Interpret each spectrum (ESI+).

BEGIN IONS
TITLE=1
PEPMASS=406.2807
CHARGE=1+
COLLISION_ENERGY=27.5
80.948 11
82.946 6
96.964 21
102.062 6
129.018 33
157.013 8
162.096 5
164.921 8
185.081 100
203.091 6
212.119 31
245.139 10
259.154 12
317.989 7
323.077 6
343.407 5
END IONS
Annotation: C20H40NO7+; most likely C20H36O7 as [M+NH4]+. No structure assigned. This scan alone may not settle the call. RT = 56 s.
Candidates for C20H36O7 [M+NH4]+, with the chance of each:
  0.16 CCCCCCOC(=O)C(O)(CC(=O)OCCCC)CC(=O)OCCCC
  0.09 CCCCCCOC(=O)CC(O)(CC(=O)OCCCC)C(=O)OCCCC (in silico)
  0.75 something else
Peak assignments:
  129.018: C5H5O4+
  157.013: C6H5O5+
  185.081: C9H13O4+
  245.139: C12H21O5+ loss of C8H19NO2
  259.154: C13H23O5+ loss of C7H17NO2

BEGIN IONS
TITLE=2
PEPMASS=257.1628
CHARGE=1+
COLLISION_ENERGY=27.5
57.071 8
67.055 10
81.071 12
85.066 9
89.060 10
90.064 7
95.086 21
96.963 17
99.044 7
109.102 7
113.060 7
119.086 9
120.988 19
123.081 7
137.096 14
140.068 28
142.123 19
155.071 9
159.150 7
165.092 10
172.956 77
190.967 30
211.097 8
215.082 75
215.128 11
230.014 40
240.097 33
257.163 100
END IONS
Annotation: Low-mass fragments fit 159.150 C8H19N2O+, 142.123 C8H16NO+, 123.081 C8H11O+, 119.086 C9H11+, 109.102 C8H13+, 95.086 C7H11+, 85.066 C5H9O+, 81.071 C6H9+, 67.055 C5H7+. RT = 57 s

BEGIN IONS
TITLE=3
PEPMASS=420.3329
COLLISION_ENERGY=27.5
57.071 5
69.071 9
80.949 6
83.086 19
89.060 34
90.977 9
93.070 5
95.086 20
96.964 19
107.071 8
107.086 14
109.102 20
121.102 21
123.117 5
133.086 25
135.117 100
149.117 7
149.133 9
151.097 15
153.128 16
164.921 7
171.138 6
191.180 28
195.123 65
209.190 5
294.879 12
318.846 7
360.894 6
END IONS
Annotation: C22H46NO6+; most likely C22H42O6 as [M+NH4]+. No structure assigned. RT = 58 s.
Peak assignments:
  57.071: C4H9+
  69.071: C5H9+
  83.086: C6H11+
  93.070: C7H9+
  95.086: C7H11+
  107.071: C4H11O3+
  107.086: C8H11+
  109.102: C8H13+
  151.097: C6H15O4+
  153.128: C10H17O+
  171.138: C10H19O2+
  191.180: C14H23+
  195.123: C8H19O5+
  209.190: C14H25O+

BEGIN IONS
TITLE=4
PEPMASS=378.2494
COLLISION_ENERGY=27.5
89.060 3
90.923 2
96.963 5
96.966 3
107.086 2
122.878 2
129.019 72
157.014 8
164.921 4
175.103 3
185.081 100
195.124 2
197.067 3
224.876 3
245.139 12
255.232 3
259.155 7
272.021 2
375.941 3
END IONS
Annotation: [M+NH4]+ of C18H32O7, probably Tributyl citrate, CCCCOC(=O)CC(O)(CC(=O)OCCCC)C(=O)OCCCC. Class: Carboxylic acids and derivatives. RT = 58 s.
Candidates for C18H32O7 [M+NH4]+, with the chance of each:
  0.72 Tributyl citrate, CCCCOC(=O)CC(O)(CC(=O)OCCCC)C(=O)OCCCC
  0.05 tris(2-methylpropyl) 2-hydroxypropane-1,2,3-tricarboxylate, CC(C)COC(=O)CC(O)(CC(=O)OCC(C)C)C(=O)OCC(C)C
  0.03 dibutyl 2-(1-butylperoxyethenyl)-2-hydroxybutanedioate, C=C(OOCCCC)C(O)(CC(=O)OCCCC)C(=O)OCCCC
  0.20 something else
Peak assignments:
  129.019: C5H5O4+
  157.014: C6H5O5+
  185.081: C9H13O4+ loss of C9H23NO3
  245.139: C12H21O5+ (piece *C(O)(CC(=O)OCCCC)C(=O)OCCCC)
  259.155: C13H23O5+ loss of C5H13NO2

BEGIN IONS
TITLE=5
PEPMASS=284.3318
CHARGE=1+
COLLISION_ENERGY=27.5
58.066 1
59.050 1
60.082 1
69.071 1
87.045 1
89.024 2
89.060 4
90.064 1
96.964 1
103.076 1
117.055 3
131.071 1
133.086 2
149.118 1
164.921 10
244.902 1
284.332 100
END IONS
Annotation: Best ion formula, uncertain: C19H42N+. The call may need more than this one scan. The spectrum may be mixed. RT = 58 s

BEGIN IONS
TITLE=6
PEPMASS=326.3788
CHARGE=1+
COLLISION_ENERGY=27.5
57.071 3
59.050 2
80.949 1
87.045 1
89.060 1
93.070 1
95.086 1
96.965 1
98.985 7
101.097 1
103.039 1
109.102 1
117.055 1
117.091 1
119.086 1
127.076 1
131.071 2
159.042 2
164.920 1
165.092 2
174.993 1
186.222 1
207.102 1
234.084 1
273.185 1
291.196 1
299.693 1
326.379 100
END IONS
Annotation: Best ion formula, uncertain: C22H48N+. This scan alone may not settle the call. RT = 59 s

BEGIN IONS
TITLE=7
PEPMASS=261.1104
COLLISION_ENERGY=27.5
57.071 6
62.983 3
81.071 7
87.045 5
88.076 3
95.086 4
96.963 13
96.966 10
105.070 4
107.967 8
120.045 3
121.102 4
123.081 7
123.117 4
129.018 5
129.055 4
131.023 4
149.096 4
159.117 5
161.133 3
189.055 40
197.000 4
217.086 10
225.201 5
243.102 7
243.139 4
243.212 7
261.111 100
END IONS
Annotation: Best ion formula, uncertain: C13H18NaO4+. The call may need more than this one scan. RT = 59 s

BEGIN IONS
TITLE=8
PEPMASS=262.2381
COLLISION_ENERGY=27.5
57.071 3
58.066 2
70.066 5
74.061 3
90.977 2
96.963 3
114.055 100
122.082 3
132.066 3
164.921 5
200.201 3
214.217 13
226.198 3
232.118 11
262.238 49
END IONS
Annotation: Best ion formula, uncertain: C14H32NO3+. The spectrum may be mixed. RT = 62 s

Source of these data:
Organism: Homo sapiens
MS platform: Thermo Q Exactive Orbitrap
Material: adipose tissue
Extract: hexane phase (neutral lipids)
Clinical group: healthy
Sample: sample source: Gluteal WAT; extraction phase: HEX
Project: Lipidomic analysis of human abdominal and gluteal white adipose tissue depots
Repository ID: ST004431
